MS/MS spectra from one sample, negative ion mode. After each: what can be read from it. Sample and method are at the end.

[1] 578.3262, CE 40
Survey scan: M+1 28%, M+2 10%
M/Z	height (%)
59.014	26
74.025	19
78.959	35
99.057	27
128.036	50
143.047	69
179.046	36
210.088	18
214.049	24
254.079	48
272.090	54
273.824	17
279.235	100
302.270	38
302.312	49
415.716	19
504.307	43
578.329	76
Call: Unassigned. RT 14.4 min.

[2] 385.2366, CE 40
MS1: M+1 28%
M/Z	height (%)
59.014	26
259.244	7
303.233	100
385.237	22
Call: Unassigned. RT 14.6 min.

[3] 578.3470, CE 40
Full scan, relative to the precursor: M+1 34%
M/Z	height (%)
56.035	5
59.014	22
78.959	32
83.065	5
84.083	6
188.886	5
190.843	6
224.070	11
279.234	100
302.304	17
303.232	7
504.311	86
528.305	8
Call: Likely the lipid LPC 18:2 (C26H50NO7P, [M+CH3COO]-). (p = 0.85). RT 14.6 min.
Fragment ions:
504.311: C25H47NO7P-
279.234: C18H31O2-
224.070: C7H15NO5P-
84.083: C5H10N-
78.959: O3P-
59.014: C2H3O2-

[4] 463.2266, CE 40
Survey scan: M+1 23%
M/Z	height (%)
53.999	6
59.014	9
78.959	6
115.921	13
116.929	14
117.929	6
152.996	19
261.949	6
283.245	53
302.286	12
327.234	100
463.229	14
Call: Ion C25H36O6P-, likely [M-H]- of C25H37O6P; structure open. (p = 0.72). RT 14.5 min.
Fragment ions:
463.229: C25H36O6P- (precursor)
327.234: C22H31O2-
152.996: C3H6O5P-
78.959: O3P-
59.014: C2H3O2-
Possible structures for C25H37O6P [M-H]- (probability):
CCC=CCC=CCC=CCC=CCC=CCC=CCCC(=O)OCC1COP(=O)(O)O1: 0.43
none of these: 0.57

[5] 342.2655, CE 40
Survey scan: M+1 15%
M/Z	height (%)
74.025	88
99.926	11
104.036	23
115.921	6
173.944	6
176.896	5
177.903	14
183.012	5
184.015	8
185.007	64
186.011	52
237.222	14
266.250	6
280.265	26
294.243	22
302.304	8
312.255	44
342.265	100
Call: Likely Ser-C16:0, CCCCCCCCCCCCCCCC(=O)NC(CO)C(=O)O or a close isomer (C19H37NO4, [M-H]-). Likely class: Carboxylic acids and derivatives. (p = 0.73). RT 14.5 min.
Fragment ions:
342.265: C19H36NO4- (precursor)
312.255: C18H34NO3-
280.265: C18H34NO-
266.250: C17H32NO-
104.036: C3H6NO3-
74.025: C2H4NO2-
Possible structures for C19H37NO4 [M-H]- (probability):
Ser-C16:0, CCCCCCCCCCCCCCCC(=O)NC(CO)C(=O)O: 0.73
none of these: 0.27

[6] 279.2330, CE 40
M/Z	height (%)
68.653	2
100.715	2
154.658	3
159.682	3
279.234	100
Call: Ion formula probably C18H31O2-. This scan alone may not settle the call. RT 14.5 min.

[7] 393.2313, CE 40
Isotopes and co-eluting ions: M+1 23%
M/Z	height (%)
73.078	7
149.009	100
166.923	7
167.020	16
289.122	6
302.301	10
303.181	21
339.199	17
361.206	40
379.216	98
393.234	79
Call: Losses from the precursor: CH4O to 361.206, 3 H2O to 339.199. RT 14.4 min.

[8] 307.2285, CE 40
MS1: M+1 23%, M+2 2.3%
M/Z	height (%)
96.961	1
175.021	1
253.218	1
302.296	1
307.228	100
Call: Ion formula probably C19H31O3-. Another ion of the same compound would help confirm this. RT 14.5 min.

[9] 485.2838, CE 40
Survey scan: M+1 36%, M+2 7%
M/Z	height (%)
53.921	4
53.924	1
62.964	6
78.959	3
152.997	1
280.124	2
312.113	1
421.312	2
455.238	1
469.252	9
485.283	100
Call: [M-H]- of C29H43O4P; best candidate, uncertain: CC(C)(C)c1cc2c(c(C(C)(C)C)c1)OP(=O)(O)Oc1c(cc(C(C)(C)C)cc1C(C)(C)C)C2. (p = 0.65). RT 14.6 min.
Fragment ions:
485.283: C29H42O4P- (precursor)
469.252: C28H38O4P-
455.238: C27H36O4P-
280.124: C15H21O3P-•
78.959: O3P-
Possible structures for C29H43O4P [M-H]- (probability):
CC(C)(C)c1cc2c(c(C(C)(C)C)c1)OP(=O)(O)Oc1c(cc(C(C)(C)C)cc1C(C)(C)C)C2: 0.65
none of these: 0.35

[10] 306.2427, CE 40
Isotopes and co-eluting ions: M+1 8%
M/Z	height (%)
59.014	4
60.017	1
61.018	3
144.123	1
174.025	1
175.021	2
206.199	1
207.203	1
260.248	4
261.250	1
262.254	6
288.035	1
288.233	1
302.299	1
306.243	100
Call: Losses from the precursor: H2O to 288.233. RT 14.6 min.

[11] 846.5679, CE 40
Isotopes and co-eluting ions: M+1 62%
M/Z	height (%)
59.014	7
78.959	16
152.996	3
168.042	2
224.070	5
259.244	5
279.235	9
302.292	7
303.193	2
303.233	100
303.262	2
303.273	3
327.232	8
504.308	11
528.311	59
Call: Likely the lipid PC 40:7;O (C48H82NO9P, [M-H]-). (p = 0.77). RT 14.6 min.
Fragment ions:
528.311: C27H47NO7P-
327.232: C15H36O5P-
303.233: C20H31O2-
259.244: C19H31-
224.070: C7H15NO5P-
78.959: O3P-
59.014: C2H3O2-

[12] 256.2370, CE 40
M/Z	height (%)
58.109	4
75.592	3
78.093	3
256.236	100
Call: Ion formula probably C16H31O2-. What was isolated is the M+1 isotope of that ion. RT 14.4 min.

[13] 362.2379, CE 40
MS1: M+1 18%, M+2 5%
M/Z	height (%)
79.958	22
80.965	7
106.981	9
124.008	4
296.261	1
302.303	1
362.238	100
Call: Likely Tau-C16:0, CCCCCCCCCCCCCCCC(=O)NCCS(=O)(=O)O or a close isomer (C18H37NO4S, [M-H]-). (p = 0.81). RT 14.5 min.
Fragment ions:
362.238: C18H36NO4S- (precursor)
296.261: C18H34NO2-
124.008: C2H6NO3S-
106.981: C2H3O3S-
80.965: HO3S-
Possible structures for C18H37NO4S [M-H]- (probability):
Tau-C16:0, CCCCCCCCCCCCCCCC(=O)NCCS(=O)(=O)O: 0.81
none of these: 0.19

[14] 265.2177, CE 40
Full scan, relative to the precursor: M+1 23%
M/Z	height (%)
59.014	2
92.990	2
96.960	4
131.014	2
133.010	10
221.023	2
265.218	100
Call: Ion formula C17H29O2-; adduct and structure open. May be an in-source fragment. RT 14.4 min.

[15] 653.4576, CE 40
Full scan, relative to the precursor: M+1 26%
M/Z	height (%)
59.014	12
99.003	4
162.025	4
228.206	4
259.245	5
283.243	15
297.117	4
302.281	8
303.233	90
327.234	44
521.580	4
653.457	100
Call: Ion formula probably C42H62NaO4-. Another ion of the same compound would help confirm this. (p = 0.83). RT 14.6 min.
Fragment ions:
653.457: C42H62NaO4- (precursor)
327.234: C22H31O2-
303.233: C20H31O2-
283.243: C21H31-
59.014: C2H3O2-

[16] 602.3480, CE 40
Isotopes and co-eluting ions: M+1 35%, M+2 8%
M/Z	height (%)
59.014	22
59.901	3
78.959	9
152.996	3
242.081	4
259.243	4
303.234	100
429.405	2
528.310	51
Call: Ion formula probably C30H53NO9P-. (p = 0.82). RT 14.4 min.
Fragment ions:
528.310: C27H47NO7P-
303.234: C20H31O2-
259.243: C19H31-
242.081: C7H17NO6P-
78.959: O3P-
59.014: C2H3O2-

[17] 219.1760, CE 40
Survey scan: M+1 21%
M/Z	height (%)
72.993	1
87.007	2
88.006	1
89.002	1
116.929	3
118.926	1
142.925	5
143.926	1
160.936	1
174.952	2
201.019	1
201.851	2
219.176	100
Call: Ion formula C15H23O-; adduct and structure open. RT 14.5 min.

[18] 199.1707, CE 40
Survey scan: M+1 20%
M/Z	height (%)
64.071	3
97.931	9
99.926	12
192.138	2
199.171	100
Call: Ion formula C12H23O2-; adduct and structure open. RT 14.5 min.

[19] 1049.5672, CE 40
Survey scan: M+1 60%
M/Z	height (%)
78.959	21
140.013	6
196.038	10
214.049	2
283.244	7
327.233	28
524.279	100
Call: Ion formula probably C54H87N2O14P2-. Some main peaks are unassigned, so the spectrum may be mixed. RT 14.5 min.

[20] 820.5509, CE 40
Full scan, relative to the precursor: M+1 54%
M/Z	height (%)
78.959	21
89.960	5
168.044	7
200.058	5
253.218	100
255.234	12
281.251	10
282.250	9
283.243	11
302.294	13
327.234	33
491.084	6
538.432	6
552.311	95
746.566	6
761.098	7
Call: Likely the lipid PC 38:6;O (C46H80NO9P, [M-H]-). (p = 0.78). RT 14.5 min.
Fragment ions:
552.311: C29H47NO7P-
327.234: C22H31O2-
283.243: C21H31-
255.234: C16H31O2-
253.218: C16H29O2-
200.058: C8H10NO5-
168.044: C4H11NO4P-
78.959: O3P-

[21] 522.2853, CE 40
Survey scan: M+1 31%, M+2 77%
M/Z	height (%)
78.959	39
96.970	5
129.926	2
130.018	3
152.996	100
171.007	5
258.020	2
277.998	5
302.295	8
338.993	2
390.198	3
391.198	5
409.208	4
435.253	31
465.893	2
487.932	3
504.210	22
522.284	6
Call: Likely the lipid LPS 18:1 (C24H46NO9P, [M-H]-). (p = 0.88). RT 14.6 min.
Fragment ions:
522.284: C24H45NO9P- (precursor)
435.253: C21H40O7P-
171.007: C3H8O6P-
152.996: C3H6O5P-
96.970: H2O4P-
78.959: O3P-

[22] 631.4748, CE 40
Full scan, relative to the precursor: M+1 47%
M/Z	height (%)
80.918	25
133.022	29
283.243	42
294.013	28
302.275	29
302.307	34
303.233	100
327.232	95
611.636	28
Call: Ion formula probably C42H63O4-. RT 14.6 min.

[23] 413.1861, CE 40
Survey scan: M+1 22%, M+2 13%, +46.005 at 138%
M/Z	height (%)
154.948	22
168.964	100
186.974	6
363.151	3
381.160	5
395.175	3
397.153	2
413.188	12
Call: Tentative formulas, best first: C17H33O9S- (score 0.15, explains 54%). RT 14.5 min.

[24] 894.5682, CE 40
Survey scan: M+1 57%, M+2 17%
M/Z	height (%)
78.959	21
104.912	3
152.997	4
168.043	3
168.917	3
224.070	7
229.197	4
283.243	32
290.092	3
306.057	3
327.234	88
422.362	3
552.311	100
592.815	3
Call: Ion formula probably C52H81NO9P-. RT 14.5 min.
Fragment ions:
552.311: C29H47NO7P-
327.234: C22H31O2-
283.243: C21H31-
229.197: C17H25-
224.070: C7H15NO5P-
78.959: O3P-

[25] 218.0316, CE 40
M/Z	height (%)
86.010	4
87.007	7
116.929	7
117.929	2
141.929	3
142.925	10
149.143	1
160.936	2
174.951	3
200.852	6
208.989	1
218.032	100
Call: Likely inorganic or metal-containing ion. (p = 0.80). RT 14.6 min.

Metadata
Organism: Mus musculus
Mass spectrometer: Thermo Q Exactive HF hybrid Orbitrap
Material: anterior cingulate cortex
Genotype: Shank3b knockout
Sample: chromatography: Reversed phase; Thermo Hypersil GOLD aQ (100 x 2.1mm,1.9um); sample source: Anterior Cingulate Cortex
Data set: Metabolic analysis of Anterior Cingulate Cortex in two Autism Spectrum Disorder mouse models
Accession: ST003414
